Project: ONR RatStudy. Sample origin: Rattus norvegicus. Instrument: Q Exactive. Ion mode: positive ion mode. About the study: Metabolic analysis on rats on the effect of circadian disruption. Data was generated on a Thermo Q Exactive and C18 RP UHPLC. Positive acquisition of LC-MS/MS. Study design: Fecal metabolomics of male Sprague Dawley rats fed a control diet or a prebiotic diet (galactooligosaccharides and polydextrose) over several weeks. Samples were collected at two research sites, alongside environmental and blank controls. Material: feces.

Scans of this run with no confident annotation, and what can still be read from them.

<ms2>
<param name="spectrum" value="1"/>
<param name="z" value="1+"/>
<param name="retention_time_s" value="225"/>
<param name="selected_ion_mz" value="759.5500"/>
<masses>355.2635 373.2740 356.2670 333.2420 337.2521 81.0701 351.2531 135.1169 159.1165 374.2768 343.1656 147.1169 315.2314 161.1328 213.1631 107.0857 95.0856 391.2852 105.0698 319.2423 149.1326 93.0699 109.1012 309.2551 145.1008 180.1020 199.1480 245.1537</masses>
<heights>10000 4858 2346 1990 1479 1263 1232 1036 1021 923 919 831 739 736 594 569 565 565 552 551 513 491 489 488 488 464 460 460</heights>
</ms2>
Low-mass fragments fit 161.1328 C12H17+, 159.1165 C12H15+, 149.1326 C11H17+, 147.1169 C11H15+, 135.1169 C10H15+, 107.0857 C8H11+, 105.0698 C8H9+, 95.0856 C7H11+, 81.0701 C6H9+.

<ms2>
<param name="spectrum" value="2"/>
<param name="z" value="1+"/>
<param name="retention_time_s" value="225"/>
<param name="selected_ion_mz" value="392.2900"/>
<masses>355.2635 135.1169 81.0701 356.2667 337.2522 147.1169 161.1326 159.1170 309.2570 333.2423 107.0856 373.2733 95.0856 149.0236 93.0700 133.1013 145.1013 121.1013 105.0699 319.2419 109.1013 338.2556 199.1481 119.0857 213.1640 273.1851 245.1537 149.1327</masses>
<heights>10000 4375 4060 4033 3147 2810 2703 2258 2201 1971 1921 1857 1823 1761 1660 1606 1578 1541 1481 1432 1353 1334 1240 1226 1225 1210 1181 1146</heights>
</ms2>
Tentative composition C24H39O4+. What was isolated is the M+1 isotope of that ion.

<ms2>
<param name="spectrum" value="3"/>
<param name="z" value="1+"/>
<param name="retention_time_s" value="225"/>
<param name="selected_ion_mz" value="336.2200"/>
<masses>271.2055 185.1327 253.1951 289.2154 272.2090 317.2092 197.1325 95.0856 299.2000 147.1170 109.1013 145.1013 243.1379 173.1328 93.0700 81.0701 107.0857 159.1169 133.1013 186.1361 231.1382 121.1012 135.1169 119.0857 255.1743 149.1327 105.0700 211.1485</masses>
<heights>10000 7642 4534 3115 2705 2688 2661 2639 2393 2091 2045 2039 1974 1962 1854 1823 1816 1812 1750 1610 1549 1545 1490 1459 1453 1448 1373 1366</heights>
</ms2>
Low-mass fragments fit 173.1328 C13H17+, 159.1169 C12H15+, 149.1327 C11H17+, 147.1170 C11H15+, 145.1013 C11H13+, 135.1169 C10H15+, 133.1013 C10H13+, 121.1012 C9H13+, 119.0857 C9H11+, 109.1013 C8H13+, 107.0857 C8H11+, 105.0700 C8H9+, 95.0856 C7H11+, 93.0700 C7H9+, 81.0701 C6H9+.

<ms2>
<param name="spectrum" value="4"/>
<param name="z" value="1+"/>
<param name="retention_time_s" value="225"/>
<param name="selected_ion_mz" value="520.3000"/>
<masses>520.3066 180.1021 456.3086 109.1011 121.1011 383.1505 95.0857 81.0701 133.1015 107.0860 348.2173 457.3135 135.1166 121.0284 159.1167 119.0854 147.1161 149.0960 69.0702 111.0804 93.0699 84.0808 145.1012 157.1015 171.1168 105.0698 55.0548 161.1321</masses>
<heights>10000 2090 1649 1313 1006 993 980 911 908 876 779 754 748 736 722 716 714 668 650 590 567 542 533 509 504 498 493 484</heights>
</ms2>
Low-mass fragments fit 171.1168 C13H15+, 161.1321 C12H17+, 159.1167 C12H15+, 157.1015 C12H13+, 145.1012 C11H13+, 135.1166 C10H15+, 133.1015 C10H13+, 121.1011 C9H13+, 119.0854 C9H11+, 109.1011 C8H13+, 107.0860 C8H11+, 105.0698 C8H9+, 95.0857 C7H11+, 93.0699 C7H9+, 84.0808 C5H10N+, 81.0701 C6H9+, 69.0702 C5H9+, 55.0548 C4H7+. Commonly read as 84.0808 (lysine or pipecolate immonium), though other structures fit.

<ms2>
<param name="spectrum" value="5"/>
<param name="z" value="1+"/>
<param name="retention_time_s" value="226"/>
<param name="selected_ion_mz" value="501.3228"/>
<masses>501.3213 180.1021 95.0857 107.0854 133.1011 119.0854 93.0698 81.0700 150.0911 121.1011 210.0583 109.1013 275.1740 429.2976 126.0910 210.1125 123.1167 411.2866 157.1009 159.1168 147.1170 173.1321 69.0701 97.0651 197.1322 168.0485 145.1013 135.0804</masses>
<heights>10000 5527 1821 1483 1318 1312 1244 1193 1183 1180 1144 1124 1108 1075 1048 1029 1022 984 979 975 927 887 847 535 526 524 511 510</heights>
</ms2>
Tentative composition C30H45O6+. This scan alone may not settle the call.
Peak assignments: 69.0701 = C5H9+; 81.0700 = C6H9+; 93.0698 = C7H9+; 95.0857 = C7H11+; 97.0651 = C6H9O+; 107.0854 = C8H11+; 109.1013 = C8H13+; 119.0854 = C9H11+; 121.1011 = C9H13+; 123.1167 = C9H15+; 133.1011 = C10H13+; 135.0804 = C9H11O+; 145.1013 = C11H13+; 147.1170 = C11H15+; 157.1009 = C12H13+; 159.1168 = C12H15+; 173.1321 = C13H17+; 197.1322 = C15H17+; 429.2976 = C27H41O4+ loss of C3H4O2; 501.3213 = C30H45O6+ precursor

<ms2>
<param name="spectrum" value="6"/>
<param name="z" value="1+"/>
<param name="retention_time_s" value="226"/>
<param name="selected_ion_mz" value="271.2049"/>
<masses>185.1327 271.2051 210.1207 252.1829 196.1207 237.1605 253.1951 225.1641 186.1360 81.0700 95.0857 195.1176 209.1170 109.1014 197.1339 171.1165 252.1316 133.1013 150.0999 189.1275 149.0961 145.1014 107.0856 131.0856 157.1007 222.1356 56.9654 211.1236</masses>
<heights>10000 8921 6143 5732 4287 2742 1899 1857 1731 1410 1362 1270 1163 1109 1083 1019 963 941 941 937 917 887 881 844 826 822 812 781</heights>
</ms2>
The ion is C19H27O+.

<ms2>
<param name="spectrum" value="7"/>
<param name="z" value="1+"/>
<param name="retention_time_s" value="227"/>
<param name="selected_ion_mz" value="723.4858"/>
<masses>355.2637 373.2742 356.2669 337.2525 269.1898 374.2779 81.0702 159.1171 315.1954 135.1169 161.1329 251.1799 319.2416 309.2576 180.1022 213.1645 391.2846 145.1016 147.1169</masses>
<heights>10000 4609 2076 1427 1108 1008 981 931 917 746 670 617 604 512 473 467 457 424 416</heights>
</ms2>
Low-mass fragments fit 161.1329 C12H17+, 159.1171 C12H15+, 135.1169 C10H15+, 81.0702 C6H9+.

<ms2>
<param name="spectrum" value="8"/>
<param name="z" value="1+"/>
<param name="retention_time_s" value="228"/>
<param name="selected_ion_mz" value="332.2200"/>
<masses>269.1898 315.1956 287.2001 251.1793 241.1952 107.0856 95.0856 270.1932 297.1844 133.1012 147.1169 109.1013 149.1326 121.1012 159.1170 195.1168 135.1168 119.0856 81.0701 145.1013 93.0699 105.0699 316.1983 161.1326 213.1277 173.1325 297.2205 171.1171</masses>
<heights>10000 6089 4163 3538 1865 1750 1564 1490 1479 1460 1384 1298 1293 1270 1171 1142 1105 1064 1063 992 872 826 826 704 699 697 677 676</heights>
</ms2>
C20H30NO3+; most likely C20H26O3 as [M+NH4]+. No structure assigned.
Peak assignments: 81.0701 = C6H9+; 93.0699 = C7H9+; 95.0856 = C7H11+; 105.0699 = C8H9+; 107.0856 = C8H11+; 109.1013 = C8H13+; 119.0856 = C9H11+; 121.1012 = C9H13+; 133.1012 = C10H13+; 135.1168 = C10H15+; 145.1013 = C11H13+; 147.1169 = C11H15+; 149.1326 = C11H17+; 159.1170 = C12H15+; 161.1326 = C12H17+; 171.1171 = C13H15+; 173.1325 = C13H17+; 213.1277 = C15H17O+; 241.1952 = C18H25+ loss of C2H5NO3; 251.1793 = C19H23+ loss of CH7NO3; 269.1898 = C19H25O+ loss of CH5NO2; 287.2001 = C19H27O2+ loss of CH3NO; 297.1844 = C20H25O2+ loss of H2O + NH3; 315.1956 = C20H27O3+ loss of NH3

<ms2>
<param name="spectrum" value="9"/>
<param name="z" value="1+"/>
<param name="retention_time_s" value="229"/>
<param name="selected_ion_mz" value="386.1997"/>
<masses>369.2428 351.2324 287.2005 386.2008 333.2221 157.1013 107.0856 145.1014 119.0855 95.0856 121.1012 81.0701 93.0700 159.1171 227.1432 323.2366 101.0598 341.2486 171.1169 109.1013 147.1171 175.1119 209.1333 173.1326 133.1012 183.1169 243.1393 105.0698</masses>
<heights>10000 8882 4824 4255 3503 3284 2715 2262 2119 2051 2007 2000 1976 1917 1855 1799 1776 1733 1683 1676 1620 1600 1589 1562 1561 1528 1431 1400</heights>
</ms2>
Low-mass fragments fit 173.1326 C13H17+, 171.1169 C13H15+, 159.1171 C12H15+, 157.1013 C12H13+, 147.1171 C11H15+, 145.1014 C11H13+, 133.1012 C10H13+, 121.1012 C9H13+, 119.0855 C9H11+, 109.1013 C8H13+, 107.0856 C8H11+, 105.0698 C8H9+, 95.0856 C7H11+, 93.0700 C7H9+, 81.0701 C6H9+.

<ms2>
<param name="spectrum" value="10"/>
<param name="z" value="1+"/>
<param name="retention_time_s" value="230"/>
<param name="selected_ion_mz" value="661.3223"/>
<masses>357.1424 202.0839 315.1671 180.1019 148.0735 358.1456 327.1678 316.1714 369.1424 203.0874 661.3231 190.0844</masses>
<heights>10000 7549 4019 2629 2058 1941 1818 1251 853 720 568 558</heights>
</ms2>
C34H46N4NaO8+; most likely C34H46N4O8 as [M+Na]+. No structure assigned. Likely class: Tetrapyrroles and derivatives.
Peak assignments: 148.0735 = C7H11NNaO+; 180.1019 = C10H14NO2+; 190.0844 = C9H13NNaO2+; 661.3231 = C34H46N4NaO8+ precursor

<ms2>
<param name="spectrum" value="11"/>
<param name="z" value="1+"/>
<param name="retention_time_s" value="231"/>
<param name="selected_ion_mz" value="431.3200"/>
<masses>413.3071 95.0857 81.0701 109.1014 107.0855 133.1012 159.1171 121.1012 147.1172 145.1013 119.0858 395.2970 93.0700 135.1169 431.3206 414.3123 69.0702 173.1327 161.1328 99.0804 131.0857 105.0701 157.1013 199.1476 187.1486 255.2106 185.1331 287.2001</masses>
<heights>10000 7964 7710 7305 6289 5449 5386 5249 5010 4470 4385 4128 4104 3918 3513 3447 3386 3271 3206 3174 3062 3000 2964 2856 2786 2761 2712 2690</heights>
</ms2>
Mass differences fit 2 H2O to 395.2970. Low-mass fragments fit 173.1327 C13H17+, 161.1328 C12H17+, 159.1171 C12H15+, 157.1013 C12H13+, 147.1172 C11H15+, 145.1013 C11H13+, 135.1169 C10H15+, 133.1012 C10H13+, 131.0857 C10H11+, 121.1012 C9H13+, 119.0858 C9H11+, 109.1014 C8H13+, 107.0855 C8H11+, 105.0701 C8H9+, 95.0857 C7H11+, 93.0700 C7H9+, 81.0701 C6H9+, 69.0702 C5H9+. Tentative formulas, best first: C24H47O4S+ (score 0.34, explains 96%).

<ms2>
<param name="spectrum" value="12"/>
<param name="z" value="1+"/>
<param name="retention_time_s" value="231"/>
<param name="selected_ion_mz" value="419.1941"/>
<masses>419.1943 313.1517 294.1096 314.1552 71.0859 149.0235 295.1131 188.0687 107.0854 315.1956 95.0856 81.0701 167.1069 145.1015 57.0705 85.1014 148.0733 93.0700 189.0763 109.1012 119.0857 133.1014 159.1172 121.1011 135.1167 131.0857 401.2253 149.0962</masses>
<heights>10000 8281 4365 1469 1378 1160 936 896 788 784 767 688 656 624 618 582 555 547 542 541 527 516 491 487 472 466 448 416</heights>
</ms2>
Low-mass fragments fit 159.1172 C12H15+, 145.1015 C11H13+, 135.1167 C10H15+, 133.1014 C10H13+, 131.0857 C10H11+, 121.1011 C9H13+, 119.0857 C9H11+, 109.1012 C8H13+, 107.0854 C8H11+, 95.0856 C7H11+, 93.0700 C7H9+, 85.1014 C6H13+, 81.0701 C6H9+, 71.0859 C5H11+, 57.0705 C4H9+.

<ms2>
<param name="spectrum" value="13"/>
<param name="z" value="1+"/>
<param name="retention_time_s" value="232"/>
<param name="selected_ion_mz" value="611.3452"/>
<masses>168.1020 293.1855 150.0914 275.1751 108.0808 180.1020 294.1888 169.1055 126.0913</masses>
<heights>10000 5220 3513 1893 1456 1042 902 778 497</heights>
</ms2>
Tentative composition C33H47N4O7+.
Peak assignments: 108.0808 = C7H10N+; 126.0913 = C7H12NO+; 150.0914 = C9H12NO+; 168.1020 = C9H14NO2+; 180.1020 = C10H14NO2+; 275.1751 = C16H23N2O2+; 293.1855 = C16H25N2O3+

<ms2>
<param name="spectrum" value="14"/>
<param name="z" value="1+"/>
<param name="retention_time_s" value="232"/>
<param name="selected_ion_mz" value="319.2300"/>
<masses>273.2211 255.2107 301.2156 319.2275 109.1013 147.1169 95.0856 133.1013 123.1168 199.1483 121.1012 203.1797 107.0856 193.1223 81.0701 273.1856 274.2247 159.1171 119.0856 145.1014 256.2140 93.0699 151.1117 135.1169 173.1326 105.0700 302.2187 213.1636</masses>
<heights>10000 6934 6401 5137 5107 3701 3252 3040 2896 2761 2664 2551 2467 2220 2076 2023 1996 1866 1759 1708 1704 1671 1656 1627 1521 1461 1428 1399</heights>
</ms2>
Low-mass fragments fit 119.0856 C9H11+, 109.1013 C8H13+, 107.0856 C8H11+, 105.0700 C8H9+, 95.0856 C7H11+, 93.0699 C7H9+, 81.0701 C6H9+.

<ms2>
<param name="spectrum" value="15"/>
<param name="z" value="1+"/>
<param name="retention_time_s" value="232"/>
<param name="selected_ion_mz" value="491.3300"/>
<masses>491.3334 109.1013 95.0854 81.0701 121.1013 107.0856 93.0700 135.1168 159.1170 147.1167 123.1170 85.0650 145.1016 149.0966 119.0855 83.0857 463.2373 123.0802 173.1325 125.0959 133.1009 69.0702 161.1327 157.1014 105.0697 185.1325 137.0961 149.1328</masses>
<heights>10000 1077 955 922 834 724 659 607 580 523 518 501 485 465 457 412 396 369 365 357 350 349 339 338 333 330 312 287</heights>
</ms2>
Low-mass fragments fit 173.1325 C13H17+, 161.1327 C12H17+, 159.1170 C12H15+, 157.1014 C12H13+, 149.1328 C11H17+, 147.1167 C11H15+, 145.1016 C11H13+, 135.1168 C10H15+, 133.1009 C10H13+, 123.1170 C9H15+, 121.1013 C9H13+, 119.0855 C9H11+, 109.1013 C8H13+, 107.0856 C8H11+, 105.0697 C8H9+, 95.0854 C7H11+, 93.0700 C7H9+, 83.0857 C6H11+, 81.0701 C6H9+, 69.0702 C5H9+. Tentative formulas, best first: C36H43O+ (score 0.36, explains 96%).

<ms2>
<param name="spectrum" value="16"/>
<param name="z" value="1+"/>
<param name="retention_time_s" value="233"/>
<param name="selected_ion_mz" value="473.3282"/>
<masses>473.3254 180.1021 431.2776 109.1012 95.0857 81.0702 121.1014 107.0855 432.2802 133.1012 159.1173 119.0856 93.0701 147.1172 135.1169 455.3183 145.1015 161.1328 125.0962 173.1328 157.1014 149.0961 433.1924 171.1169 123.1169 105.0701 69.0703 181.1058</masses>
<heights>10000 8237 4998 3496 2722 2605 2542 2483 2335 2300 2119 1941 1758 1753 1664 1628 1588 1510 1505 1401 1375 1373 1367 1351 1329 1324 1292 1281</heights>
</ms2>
Tentative composition C29H45O5+. This scan alone may not settle the call.
Peak assignments: 69.0703 = C5H9+; 81.0702 = C6H9+; 93.0701 = C7H9+; 95.0857 = C7H11+; 105.0701 = C8H9+; 107.0855 = C8H11+; 109.1012 = C8H13+; 119.0856 = C9H11+; 121.1014 = C9H13+; 123.1169 = C9H15+; 125.0962 = C8H13O+; 133.1012 = C10H13+; 135.1169 = C10H15+; 145.1015 = C11H13+; 147.1172 = C11H15+; 149.0961 = C10H13O+; 157.1014 = C12H13+; 159.1173 = C12H15+; 161.1328 = C12H17+; 171.1169 = C13H15+; 173.1328 = C13H17+; 431.2776 = C26H39O5+ loss of C3H6; 455.3183 = C29H43O4+ loss of H2O; 473.3254 = C29H45O5+ precursor

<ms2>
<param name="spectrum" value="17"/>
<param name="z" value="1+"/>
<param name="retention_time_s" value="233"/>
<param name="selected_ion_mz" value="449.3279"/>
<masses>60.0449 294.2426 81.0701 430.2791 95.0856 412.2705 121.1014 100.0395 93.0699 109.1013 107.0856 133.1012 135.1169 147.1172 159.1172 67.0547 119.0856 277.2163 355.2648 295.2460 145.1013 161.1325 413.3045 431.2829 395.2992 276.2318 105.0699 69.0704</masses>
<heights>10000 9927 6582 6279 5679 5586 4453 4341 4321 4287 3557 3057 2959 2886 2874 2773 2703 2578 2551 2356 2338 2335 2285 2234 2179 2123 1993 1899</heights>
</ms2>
The ion is C27H45O5+. This scan alone may not settle the call.
Peak assignments: 67.0547 = C5H7+; 69.0704 = C5H9+; 81.0701 = C6H9+; 93.0699 = C7H9+; 95.0856 = C7H11+; 105.0699 = C8H9+; 107.0856 = C8H11+; 109.1013 = C8H13+; 119.0856 = C9H11+; 121.1014 = C9H13+; 133.1012 = C10H13+; 135.1169 = C10H15+; 145.1013 = C11H13+; 147.1172 = C11H15+; 159.1172 = C12H15+; 161.1325 = C12H17+; 277.2163 = C18H29O2+; 355.2648 = C24H35O2+ loss of C3H10O3; 413.3045 = C27H41O3+ loss of 2 H2O

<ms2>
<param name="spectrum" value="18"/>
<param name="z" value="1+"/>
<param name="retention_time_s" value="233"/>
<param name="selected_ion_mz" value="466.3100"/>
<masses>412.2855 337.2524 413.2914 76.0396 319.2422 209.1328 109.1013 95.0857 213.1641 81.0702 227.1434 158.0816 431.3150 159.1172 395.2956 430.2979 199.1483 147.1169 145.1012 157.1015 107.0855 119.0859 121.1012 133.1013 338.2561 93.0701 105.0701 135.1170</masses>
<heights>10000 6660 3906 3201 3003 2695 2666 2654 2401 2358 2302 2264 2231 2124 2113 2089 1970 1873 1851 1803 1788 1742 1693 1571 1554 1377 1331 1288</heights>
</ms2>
Low-mass fragments fit 159.1172 C12H15+, 157.1015 C12H13+, 147.1169 C11H15+, 145.1012 C11H13+, 135.1170 C10H15+, 133.1013 C10H13+, 121.1012 C9H13+, 119.0859 C9H11+, 109.1013 C8H13+, 107.0855 C8H11+, 105.0701 C8H9+, 95.0857 C7H11+, 93.0701 C7H9+, 81.0702 C6H9+, 76.0396 C2H6NO2+.

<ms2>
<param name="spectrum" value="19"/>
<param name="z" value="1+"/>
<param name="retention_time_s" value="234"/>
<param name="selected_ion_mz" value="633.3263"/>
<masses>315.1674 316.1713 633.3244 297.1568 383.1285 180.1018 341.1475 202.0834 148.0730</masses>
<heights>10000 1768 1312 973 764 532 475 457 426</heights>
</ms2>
Tentative composition C33H46N4NaO7+. Another ion of the same compound would help confirm this.
Peak assignments: 148.0730 = C7H11NNaO+; 180.1018 = C10H14NO2+; 383.1285 = C23H20NaO4+; 633.3244 = C33H46N4NaO7+ precursor
